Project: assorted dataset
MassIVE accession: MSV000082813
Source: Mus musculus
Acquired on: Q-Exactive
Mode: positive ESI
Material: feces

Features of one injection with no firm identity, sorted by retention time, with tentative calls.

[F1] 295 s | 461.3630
mass=81.0706, height=352 "C6H9+"
mass=95.0857, height=561 "C7H11+"
mass=97.0650, height=358 "C6H9O+"
mass=107.0858, height=331 "C8H11+"
mass=109.1015, height=377 "C8H13+"
mass=119.0860, height=337 "C9H11+"
mass=121.1016, height=425 "C9H13+"
mass=133.1017, height=398 "C10H13+"
mass=135.1174, height=263 "C10H15+"
mass=147.1173, height=347 "C11H15+"
mass=149.1329, height=260 "C11H17+"
mass=159.1171, height=429 "C12H15+"
mass=161.1327, height=367 "C12H17+"
mass=173.1330, height=323 "C13H17+"
mass=175.1487, height=390 "C13H19+"
mass=177.1643, height=551 "C13H21+"
mass=189.1645, height=385 "C14H21+"
mass=299.2585, height=381 "C18H35O3+ (loss of C11H14O)"
mass=367.2999, height=450 "C26H39O+ (loss of C3H10O3)"
mass=401.2069, height=281
mass=419.2175, height=999
mass=425.3420, height=303 "C29H45O2+ (loss of 2 H2O)"
Annotation: C29H49O4+; most likely C29H48O4 as [M+H]+. No structure assigned.

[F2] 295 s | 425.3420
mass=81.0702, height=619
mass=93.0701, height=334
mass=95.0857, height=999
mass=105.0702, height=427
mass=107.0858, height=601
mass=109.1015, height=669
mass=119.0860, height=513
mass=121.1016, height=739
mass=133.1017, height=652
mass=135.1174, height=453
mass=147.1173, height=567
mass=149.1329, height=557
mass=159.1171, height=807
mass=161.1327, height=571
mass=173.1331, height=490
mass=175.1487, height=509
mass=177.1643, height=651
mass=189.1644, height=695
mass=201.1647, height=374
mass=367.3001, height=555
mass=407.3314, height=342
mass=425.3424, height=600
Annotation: Neutral losses: H2O to 407.3314. Small ions: 173.1331 C13H17+, 161.1327 C12H17+, 159.1171 C12H15+, 149.1329 C11H17+, 147.1173 C11H15+, 135.1174 C10H15+, 133.1017 C10H13+, 121.1016 C9H13+, 119.0860 C9H11+, 109.1015 C8H13+, 107.0858 C8H11+, 105.0702 C8H9+, 95.0857 C7H11+, 93.0701 C7H9+, 81.0702 C6H9+. No formula scored well. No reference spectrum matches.

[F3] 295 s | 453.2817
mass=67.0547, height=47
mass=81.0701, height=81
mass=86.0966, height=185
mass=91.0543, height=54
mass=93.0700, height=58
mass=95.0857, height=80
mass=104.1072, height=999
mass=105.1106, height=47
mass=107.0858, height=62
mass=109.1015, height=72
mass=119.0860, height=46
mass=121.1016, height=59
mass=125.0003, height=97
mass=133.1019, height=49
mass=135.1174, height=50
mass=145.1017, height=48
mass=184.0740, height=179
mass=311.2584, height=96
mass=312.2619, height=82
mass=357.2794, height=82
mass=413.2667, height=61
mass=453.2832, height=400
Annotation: Small ions: 135.1174 C10H15+, 121.1016 C9H13+, 109.1015 C8H13+, 107.0858 C8H11+, 104.1072 C5H14NO+, 95.0857 C7H11+, 93.0700 C7H9+, 91.0543 C7H7+, 86.0966 C5H12N+, 81.0701 C6H9+. Possible markers: 104.1072 (choline). No formula scored well. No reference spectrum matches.
